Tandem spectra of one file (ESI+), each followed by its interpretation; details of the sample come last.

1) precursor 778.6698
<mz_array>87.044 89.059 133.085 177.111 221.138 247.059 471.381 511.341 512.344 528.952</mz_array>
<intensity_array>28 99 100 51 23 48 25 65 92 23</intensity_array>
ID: Low-mass fragments fit 89.059 C4H9O2+, 87.044 C4H7O2+. Commonly read as 89.059 (polyethylene glycol unit), though other structures fit. Formula: undetermined. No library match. RT 11.0 min. CE 35.

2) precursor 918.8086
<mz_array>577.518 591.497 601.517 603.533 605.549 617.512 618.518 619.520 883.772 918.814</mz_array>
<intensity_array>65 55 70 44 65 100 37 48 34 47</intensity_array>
<ion>"C37H69O4+" "C37H67O5+" "C39H69O4+" "C39H71O4+" "C39H73O4+" "C39H69O5+" "C39H70O5+•" "" "C57H103O6+ (H2O + NH3 lost)" "precursor"</ion>
ID: Ion formula probably C57H108NO7+. RT 11.0 min. CE 35.

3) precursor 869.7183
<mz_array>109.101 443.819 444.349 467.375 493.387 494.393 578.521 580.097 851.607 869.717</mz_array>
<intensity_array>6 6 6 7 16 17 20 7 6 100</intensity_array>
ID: Ion formula C53H98NaO7+; adduct and structure open. This scan alone may not settle the call. The spectrum may be mixed. RT 11.0 min. CE 35.

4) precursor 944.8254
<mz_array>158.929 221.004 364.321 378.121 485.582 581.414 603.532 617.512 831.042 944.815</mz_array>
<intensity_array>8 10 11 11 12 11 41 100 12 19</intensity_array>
<ion>"" "" "C23H42NO2+" "" "" "" "C39H71O4+" "C39H69O5+" "" "precursor"</ion>
ID: Ion formula probably C59H110NO7+. RT 11.1 min. CE 35.

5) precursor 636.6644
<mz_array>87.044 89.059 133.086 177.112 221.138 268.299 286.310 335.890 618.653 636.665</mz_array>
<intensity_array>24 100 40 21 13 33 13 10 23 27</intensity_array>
<ion>"C4H7O2+" "" "" "" "" "C18H38N+" "C18H40NO+" "" "C42H84NO+ (H2O lost)" "precursor"</ion>
ID: Ion formula probably C42H86NO2+. Estimated probability 0.79. RT 11.0 min. CE 35.

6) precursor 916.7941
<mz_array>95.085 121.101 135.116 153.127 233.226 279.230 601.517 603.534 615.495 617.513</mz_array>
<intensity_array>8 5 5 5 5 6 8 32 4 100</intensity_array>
<ion>"C7H11+" "C9H13+" "C10H15+" "C10H17O+" "C17H29+" "C18H31O2+" "C39H69O4+" "C39H71O4+" "C39H67O5+" "C39H69O5+"</ion>
ID: Ion formula probably C57H106NO7+. RT 11.0 min. CE 35.

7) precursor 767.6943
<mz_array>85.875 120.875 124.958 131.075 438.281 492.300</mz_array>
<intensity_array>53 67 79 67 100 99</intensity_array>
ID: Ion formula probably C47H92NO6+. What was isolated is the M+1 isotope of that ion. RT 11.0 min. CE 35.

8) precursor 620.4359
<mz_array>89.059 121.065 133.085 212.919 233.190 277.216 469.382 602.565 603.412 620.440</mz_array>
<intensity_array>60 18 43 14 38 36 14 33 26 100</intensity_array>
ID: Low-mass fragments fit 121.065 C8H9O+, 89.059 C4H9O2+. Commonly read as 89.059 (polyethylene glycol unit), though other structures fit. Formula: undetermined. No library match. RT 11.0 min. CE 35.

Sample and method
Organism: Homo sapiens
Instrument: Obitrap ID-X Tribrid
Time: 219 days post-mortem
Decomposition stage: Skeletonised
Material: tibial bone
Clinical group: deceased body donor
Method: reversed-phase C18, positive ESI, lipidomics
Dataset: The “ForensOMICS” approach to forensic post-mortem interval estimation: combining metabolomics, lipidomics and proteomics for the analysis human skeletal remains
